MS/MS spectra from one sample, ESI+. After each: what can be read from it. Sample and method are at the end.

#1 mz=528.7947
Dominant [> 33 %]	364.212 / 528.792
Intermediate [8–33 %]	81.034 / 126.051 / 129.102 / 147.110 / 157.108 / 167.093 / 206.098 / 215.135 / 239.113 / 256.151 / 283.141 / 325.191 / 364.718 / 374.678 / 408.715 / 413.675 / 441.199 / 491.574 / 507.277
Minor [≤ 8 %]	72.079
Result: Fragments with one fitting formula: 157.108 C6H13N4O+, 81.034 C5H5O+.

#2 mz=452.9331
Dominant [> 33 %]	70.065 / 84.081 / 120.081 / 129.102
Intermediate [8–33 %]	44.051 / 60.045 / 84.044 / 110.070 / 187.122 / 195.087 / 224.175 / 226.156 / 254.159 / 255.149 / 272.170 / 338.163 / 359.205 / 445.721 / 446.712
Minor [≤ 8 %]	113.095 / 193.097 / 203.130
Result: Fragments with one fitting formula: 120.081 C8H10N+, 84.081 C5H10N+, 84.044 C4H6NO+, 70.065 C4H8N+, 60.045 C2H6NO+. Commonly read as 120.081 (phenylalanine immonium), 84.081 (lysine or pipecolate immonium), 70.065 (proline immonium), though other structures fit.

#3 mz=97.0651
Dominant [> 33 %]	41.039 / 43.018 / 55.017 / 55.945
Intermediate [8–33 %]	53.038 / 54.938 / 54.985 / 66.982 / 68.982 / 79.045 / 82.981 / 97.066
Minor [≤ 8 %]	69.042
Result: Ion C6H9O+, likely [M+H]+ of C6H8O; structure open. Much of the strong signal is not assigned to this ion.

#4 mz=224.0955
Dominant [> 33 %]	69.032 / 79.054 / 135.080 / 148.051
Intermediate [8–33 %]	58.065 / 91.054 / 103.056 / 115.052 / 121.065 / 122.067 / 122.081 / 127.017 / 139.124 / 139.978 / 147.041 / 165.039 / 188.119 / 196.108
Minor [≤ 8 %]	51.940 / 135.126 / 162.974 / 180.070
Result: Neutral losses: HCl to 188.119. Fragments with one fitting formula: 122.081 C4H12NO3+, 91.054 C7H7+, 79.054 C6H7+, 58.065 C3H8N+. Commonly read as 91.054 (benzyl or tropylium), though other structures fit.

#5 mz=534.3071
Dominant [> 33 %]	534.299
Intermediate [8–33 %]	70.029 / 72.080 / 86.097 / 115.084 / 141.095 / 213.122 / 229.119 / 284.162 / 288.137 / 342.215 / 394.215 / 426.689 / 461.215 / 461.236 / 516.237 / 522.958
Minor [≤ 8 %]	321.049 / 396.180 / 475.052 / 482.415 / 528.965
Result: Fragments with one fitting formula: 70.029 C3H4NO+.

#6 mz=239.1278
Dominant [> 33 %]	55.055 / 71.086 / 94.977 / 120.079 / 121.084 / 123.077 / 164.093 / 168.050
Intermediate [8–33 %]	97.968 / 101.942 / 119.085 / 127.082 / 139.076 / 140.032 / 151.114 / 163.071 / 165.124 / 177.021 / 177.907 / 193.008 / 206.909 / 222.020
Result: Fragments with one fitting formula: 139.076 C8H11O2+, 119.085 C9H11+, 71.086 C5H11+, 55.055 C4H7+.

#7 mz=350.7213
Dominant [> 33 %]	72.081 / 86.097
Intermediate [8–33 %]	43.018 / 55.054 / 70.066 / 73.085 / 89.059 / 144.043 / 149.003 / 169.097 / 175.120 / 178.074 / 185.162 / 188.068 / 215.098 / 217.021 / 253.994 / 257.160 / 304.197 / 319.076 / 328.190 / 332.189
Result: Fragments with one fitting formula: 89.059 C4H9O2+, 86.097 C5H12N+, 72.081 C4H10N+, 70.066 C4H8N+, 55.054 C4H7+, 43.018 C2H3O+. Commonly read as 86.097 (leucine or isoleucine immonium), 70.066 (proline immonium), though other structures fit.

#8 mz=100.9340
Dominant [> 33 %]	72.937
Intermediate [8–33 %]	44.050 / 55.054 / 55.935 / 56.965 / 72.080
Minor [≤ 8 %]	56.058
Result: Unassigned.

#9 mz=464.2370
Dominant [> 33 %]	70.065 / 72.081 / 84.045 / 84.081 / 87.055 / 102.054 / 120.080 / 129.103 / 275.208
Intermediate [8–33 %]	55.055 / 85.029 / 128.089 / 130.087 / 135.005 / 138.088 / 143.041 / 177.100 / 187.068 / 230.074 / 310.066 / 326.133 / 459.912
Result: Fragments with one fitting formula: 130.087 C6H12NO2+, 129.103 C6H13N2O+, 120.080 C8H10N+, 102.054 C4H8NO2+, 87.055 C3H7N2O+, 84.081 C5H10N+, 84.045 C4H6NO+, 72.081 C4H10N+, 70.065 C4H8N+. Commonly read as 120.080 (phenylalanine immonium), 84.081 (lysine or pipecolate immonium), 84.045 (glutamate or glutamine fragment), though other structures fit. Tentative formulas, best first: C23H34N3O7+ (score 0.12, explains 77%).

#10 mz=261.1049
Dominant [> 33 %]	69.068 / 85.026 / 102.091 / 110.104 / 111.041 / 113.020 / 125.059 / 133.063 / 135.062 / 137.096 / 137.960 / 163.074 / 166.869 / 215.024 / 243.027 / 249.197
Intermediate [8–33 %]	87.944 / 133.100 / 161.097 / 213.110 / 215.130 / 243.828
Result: No confident match or formula.

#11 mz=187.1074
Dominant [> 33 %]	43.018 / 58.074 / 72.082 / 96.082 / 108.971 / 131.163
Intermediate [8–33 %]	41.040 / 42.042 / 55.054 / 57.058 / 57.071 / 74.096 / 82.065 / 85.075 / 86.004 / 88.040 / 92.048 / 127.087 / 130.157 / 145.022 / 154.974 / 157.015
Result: Ion C8H15N2O3+, likely [M+H]+ of C8H14N2O3; structure open.

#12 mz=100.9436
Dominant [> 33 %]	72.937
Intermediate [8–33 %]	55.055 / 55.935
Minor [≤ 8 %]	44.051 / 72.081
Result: No annotation.

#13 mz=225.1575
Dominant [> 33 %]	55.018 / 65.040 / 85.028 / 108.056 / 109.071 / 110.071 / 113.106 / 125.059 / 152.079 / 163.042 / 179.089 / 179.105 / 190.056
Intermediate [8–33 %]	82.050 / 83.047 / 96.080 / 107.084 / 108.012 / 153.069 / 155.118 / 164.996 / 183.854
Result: Fragments with one fitting formula: 155.118 C8H15N2O+, 113.106 C6H13N2+, 96.080 C6H10N+, 85.028 C4H5O2+.

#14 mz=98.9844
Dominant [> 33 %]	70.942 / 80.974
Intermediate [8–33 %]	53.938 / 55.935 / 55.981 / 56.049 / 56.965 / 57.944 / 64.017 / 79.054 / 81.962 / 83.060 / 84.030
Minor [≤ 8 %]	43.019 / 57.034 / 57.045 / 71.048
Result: Reads as inorganic or metal-containing ion. Confidence 0.80.

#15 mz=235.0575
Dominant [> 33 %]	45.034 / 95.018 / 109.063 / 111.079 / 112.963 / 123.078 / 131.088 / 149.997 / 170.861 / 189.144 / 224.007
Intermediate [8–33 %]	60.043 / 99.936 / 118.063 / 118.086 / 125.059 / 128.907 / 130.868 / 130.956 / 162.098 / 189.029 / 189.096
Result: Fragments with one fitting formula: 118.086 C5H12NO2+.

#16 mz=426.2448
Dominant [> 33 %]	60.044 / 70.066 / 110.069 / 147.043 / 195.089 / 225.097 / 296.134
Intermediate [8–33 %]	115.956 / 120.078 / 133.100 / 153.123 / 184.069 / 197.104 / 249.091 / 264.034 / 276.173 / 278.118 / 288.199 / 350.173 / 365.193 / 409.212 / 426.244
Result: Fragments with one fitting formula: 70.066 C4H8N+, 60.044 C2H6NO+. Commonly read as 70.066 (proline immonium), though other structures fit.

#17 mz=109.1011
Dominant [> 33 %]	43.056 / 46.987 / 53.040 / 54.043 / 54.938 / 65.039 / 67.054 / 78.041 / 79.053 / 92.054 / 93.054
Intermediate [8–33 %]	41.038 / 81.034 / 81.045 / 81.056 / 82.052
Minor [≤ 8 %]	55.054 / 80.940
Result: Ion formula probably C8H13+. Much of the strong signal is not assigned to this ion.

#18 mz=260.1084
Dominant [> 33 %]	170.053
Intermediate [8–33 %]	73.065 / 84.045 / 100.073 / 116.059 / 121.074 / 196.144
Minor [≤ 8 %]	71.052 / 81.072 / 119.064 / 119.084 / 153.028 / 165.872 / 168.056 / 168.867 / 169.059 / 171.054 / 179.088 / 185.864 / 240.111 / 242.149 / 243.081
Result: Tentative formulas, best first: C15H15FNO2+ (score 0.08, explains 25%).

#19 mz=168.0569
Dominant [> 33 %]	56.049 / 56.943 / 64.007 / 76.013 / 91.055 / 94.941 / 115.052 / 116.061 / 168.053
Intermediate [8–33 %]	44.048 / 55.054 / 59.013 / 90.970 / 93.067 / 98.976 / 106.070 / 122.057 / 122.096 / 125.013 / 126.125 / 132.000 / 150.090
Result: Ion C9H11ClN+, likely [M+H]+ of C9H10ClN; structure open. Much of the strong signal is not assigned to this ion.

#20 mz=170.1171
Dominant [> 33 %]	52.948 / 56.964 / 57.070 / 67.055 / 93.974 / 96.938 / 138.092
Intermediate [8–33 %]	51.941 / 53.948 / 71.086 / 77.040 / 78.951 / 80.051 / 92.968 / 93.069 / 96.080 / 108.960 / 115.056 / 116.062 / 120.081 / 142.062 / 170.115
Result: Ion formula probably C9H16NO2+. Much of the strong signal is not assigned to this ion.

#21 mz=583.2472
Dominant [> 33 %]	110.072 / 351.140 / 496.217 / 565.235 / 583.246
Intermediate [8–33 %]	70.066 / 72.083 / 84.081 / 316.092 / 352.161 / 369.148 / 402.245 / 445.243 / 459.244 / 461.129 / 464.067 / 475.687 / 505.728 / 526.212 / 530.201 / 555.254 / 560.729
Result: Neutral losses: CO to 555.254. Fragments with one fitting formula: 84.081 C5H10N+. Commonly read as 84.081 (lysine or pipecolate immonium), though other structures fit.

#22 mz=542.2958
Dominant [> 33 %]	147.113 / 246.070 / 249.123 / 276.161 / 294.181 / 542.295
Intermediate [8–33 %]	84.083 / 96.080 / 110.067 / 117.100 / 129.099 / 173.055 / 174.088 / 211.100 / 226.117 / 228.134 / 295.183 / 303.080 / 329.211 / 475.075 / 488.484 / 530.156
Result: Ion formula probably C28H40N5O6+. Confidence 0.57.
Annotated peaks: 147.113: C6H15N2O2+; 173.055: C6H9N2O4+; 174.088: C6H12N3O3+; 211.100: C14H13NO+•; 228.134: C10H18N3O3+; 249.123: C13H17N2O3+; 276.161: C19H20N2+•; 294.181: C15H24N3O3+; 329.211: C21H29O3+; 542.295: C28H40N5O6+ precursor

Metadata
Species: Homo sapiens
Mass spectrometer: 6545 Q-TOF LC/MS
Study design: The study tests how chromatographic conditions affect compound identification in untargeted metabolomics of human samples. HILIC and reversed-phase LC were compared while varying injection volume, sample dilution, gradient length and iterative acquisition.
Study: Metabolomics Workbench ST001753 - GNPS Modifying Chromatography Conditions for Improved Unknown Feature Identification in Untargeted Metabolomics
